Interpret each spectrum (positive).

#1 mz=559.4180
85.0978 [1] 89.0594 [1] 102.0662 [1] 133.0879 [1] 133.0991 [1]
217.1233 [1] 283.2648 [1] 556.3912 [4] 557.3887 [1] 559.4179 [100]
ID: Best ion formula, uncertain: C29H60NaO8+. This scan alone may not settle the call. RT = 7.2 min

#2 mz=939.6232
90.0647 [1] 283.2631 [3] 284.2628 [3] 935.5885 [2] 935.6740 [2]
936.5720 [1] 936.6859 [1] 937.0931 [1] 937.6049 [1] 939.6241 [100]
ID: Best ion formula, uncertain: C46H92NaO17+. This scan alone may not settle the call. RT = 7.2 min

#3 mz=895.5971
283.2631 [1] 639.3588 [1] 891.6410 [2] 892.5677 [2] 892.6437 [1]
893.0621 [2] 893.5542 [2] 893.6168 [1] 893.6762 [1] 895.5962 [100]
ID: Best ion formula, uncertain: C44H88NaO16+. Another ion of the same compound would help confirm this. RT = 7.3 min

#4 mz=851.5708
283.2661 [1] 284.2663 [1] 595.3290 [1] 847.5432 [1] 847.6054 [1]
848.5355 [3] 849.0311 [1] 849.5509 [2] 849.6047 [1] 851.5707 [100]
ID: Best ion formula, uncertain: C42H84NaO15+. Another ion of the same compound would help confirm this. RT = 7.3 min

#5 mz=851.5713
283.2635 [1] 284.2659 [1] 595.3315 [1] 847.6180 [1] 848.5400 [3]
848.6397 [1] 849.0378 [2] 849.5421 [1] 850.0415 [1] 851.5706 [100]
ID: Best ion formula, uncertain: C42H84NaO15+. Another ion of the same compound would help confirm this. RT = 7.3 min

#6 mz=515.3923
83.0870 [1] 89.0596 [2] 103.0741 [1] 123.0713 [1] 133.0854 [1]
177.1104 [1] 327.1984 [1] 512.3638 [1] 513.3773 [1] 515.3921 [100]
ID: Best ion formula, uncertain: C27H56NaO7+. This scan alone may not settle the call. RT = 7.3 min

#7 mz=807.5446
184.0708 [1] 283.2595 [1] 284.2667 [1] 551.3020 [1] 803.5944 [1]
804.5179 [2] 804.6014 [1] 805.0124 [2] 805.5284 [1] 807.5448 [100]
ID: Best ion formula, uncertain: C40H80NaO14+. Another ion of the same compound would help confirm this. RT = 7.3 min

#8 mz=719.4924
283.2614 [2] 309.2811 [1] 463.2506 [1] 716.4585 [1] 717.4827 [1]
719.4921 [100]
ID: Best ion formula, uncertain: C36H72NaO12+. This scan alone may not settle the call. RT = 7.3 min.
Chance of each structure for C36H72O12 [M+Na]+: CCCCCCCCCCCCCCCC(=O)OCCOCCOCCOCCOCCOCCOCCOCCOCCOCCO, p=0.26; none of these, p=0.74
Peak assignments: 283.2614: C18H35O2+; 463.2506: C20H40NaO10+; 719.4921: precursor

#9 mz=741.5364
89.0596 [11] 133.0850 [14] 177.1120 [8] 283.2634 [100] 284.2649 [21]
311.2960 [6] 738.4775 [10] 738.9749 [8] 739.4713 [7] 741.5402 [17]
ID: Best ion formula, uncertain: C38H77O13+. This scan alone may not settle the call. RT = 7.3 min

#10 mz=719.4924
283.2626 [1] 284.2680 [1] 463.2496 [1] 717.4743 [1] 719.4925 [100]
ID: Best ion formula, uncertain: C36H72NaO12+. This scan alone may not settle the call. RT = 7.3 min.
Chance of each structure for C36H72O12 [M+Na]+: CCCCCCCCCCCCCCCC(=O)OCCOCCOCCOCCOCCOCCOCCOCCOCCOCCO, p=0.26; none of these, p=0.74
Peak assignments: 283.2626: C18H35O2+; 463.2496: C20H40NaO10+; 719.4925: precursor

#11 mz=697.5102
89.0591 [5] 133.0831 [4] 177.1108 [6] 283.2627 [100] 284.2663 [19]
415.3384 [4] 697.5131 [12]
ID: Tentatively CCCCCCCCCCCCCCCC(=O)OCCOCCOCCOCCOCCOCCOCCOCCOCCOCCO or a related isomer (C36H72O12, [M+H]+). Likely class: Fatty Acyls. RT = 7.3 min.
Chance of each structure for C36H72O12 [M+H]+: CCCCCCCCCCCCCCCC(=O)OCCOCCOCCOCCOCCOCCOCCOCCOCCOCCO, p=0.64; none of these, p=0.36
Peak assignments: 89.0591: C4H9O2+; 177.1108: C8H17O4+; 283.2627: C18H35O2+; 415.3384: C24H47O5+; 697.5131: precursor

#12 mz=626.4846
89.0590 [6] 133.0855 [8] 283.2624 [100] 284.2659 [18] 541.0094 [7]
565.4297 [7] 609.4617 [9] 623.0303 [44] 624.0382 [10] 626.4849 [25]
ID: Tentatively CCCCCCCCCCCCCCCC(=O)OCCOCCOCCOCCOCCOCCOCCOCCO or a related isomer (C32H64O10, [M+NH4]+). Likely class: Fatty Acyls. RT = 7.4 min.
Chance of each structure for C32H64O10 [M+NH4]+: CCCCCCCCCCCCCCCC(=O)OCCOCCOCCOCCOCCOCCOCCOCCO, p=0.69; none of these, p=0.31
Peak assignments: 89.0590: C4H9O2+; 133.0855: C6H13O3+; 283.2624: C18H35O2+; 565.4297: C30H61O9+; 626.4849: precursor

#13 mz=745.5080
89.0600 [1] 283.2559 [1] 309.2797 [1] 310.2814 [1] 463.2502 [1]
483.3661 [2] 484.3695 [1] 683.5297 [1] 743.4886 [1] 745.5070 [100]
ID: Ion C38H74NaO12+, likely [M+Na]+ of C38H74O12; structure open. Likely class: Fatty Acyls. This scan alone may not settle the call. RT = 7.5 min.
Chance of each structure for C38H74O12 [M+Na]+: CCCCCCCCC=CCCCCCCCC(=O)OCCOCCOCCOCCOCCOCCOCCOCCOCCOCCO (in silico), p=0.17; none of these, p=0.83
Peak assignments: 89.0600: C4H9O2+; 483.3661: C28H51O6+; 745.5070: precursor

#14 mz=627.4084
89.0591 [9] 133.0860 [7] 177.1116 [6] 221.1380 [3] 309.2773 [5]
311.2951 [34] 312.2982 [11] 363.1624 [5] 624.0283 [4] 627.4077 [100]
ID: Best ion formula, uncertain: C32H60NaO10+. This scan alone may not settle the call. RT = 7.5 min

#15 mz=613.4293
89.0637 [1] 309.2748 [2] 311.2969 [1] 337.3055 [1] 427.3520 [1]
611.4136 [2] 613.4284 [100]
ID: Best ion formula, uncertain: C32H62NaO9+. This scan alone may not settle the call. RT = 7.5 min

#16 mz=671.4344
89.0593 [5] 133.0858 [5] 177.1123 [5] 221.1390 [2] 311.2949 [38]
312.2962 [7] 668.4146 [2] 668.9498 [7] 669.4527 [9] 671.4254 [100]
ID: Low-mass fragments fit 133.0858 C6H13O3+, 89.0593 C4H9O2+. Formula: undetermined. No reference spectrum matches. RT = 7.6 min

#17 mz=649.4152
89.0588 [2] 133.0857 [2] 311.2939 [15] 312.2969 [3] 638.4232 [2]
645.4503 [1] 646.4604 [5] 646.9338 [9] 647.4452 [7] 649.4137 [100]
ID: Low-mass fragments fit 133.0857 C6H13O3+, 89.0588 C4H9O2+. Possible markers: 133.0857 (polyethylene glycol unit). Formula: undetermined. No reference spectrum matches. RT = 7.7 min

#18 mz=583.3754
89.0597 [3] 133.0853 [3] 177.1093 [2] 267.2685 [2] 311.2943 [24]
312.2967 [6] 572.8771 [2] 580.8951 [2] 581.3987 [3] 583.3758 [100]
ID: Low-mass fragments fit 133.0853 C6H13O3+, 89.0597 C4H9O2+. Formula: undetermined. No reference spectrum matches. RT = 7.7 min

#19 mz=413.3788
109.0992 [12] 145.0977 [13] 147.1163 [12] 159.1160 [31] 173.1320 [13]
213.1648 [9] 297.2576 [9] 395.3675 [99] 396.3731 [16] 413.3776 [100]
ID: The ion is C29H49O+. This scan alone may not settle the call. RT = 7.7 min

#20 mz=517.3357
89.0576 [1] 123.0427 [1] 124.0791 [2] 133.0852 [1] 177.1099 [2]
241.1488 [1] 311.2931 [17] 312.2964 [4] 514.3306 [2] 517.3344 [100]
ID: Best ion formula, uncertain: C27H49O9+. This scan alone may not settle the call. RT = 7.8 min.
Peak assignments: 123.0427: C7H7O2+; 133.0852: C6H13O3+; 311.2931: C20H39O2+; 517.3344: precursor

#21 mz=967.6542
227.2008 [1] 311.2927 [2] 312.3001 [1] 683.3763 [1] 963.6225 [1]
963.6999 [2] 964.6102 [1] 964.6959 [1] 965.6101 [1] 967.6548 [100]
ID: Best ion formula, uncertain: C48H96NaO17+. Another ion of the same compound would help confirm this. RT = 7.8 min

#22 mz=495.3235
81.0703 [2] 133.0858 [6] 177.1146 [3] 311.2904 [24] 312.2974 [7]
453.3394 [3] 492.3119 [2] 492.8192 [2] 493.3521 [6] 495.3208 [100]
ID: Low-mass fragments fit 133.0858 C6H13O3+, 81.0703 C6H9+. Possible markers: 133.0858 (polyethylene glycol unit). Formula: undetermined. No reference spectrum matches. RT = 7.8 min

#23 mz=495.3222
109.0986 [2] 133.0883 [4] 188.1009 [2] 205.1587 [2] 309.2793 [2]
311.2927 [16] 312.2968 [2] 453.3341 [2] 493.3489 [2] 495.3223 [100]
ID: Formula: undetermined. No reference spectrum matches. RT = 7.8 min

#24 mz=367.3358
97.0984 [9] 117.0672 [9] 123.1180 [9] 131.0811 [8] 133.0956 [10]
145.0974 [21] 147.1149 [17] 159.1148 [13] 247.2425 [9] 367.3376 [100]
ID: Low-mass fragments fit 131.0811 C5H11N2O2+. Formula: undetermined. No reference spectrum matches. RT = 7.8 min

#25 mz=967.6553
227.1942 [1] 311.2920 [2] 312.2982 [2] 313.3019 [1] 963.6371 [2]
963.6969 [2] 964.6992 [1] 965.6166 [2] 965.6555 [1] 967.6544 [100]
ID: Best ion formula, uncertain: C48H96NaO17+. Another ion of the same compound would help confirm this. RT = 7.8 min

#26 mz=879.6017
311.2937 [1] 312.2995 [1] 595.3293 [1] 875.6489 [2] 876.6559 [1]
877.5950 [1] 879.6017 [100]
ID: Best ion formula, uncertain: C44H88NaO15+. Another ion of the same compound would help confirm this. RT = 7.8 min.
Peak assignments: 311.2937: C20H39O2+; 595.3293: C26H52NaO13+

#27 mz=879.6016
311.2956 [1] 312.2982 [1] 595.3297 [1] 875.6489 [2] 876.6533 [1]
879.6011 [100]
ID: Best ion formula, uncertain: C44H88NaO15+. Another ion of the same compound would help confirm this. RT = 7.8 min

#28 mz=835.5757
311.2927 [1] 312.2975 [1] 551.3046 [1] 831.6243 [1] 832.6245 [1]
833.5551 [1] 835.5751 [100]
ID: Best ion formula, uncertain: C42H84NaO14+. Another ion of the same compound would help confirm this. RT = 7.8 min

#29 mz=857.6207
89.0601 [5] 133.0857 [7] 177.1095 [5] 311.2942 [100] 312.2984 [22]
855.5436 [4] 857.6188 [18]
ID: Best ion formula, uncertain: C44H89O15+. Another ion of the same compound would help confirm this. RT = 7.8 min.
Peak assignments: 89.0601: C4H9O2+; 133.0857: C6H13O3+; 311.2942: C20H39O2+; 857.6188: precursor

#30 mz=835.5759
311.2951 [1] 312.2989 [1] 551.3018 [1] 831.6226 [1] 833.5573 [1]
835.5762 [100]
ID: Best ion formula, uncertain: C42H84NaO14+. Another ion of the same compound would help confirm this. RT = 7.8 min
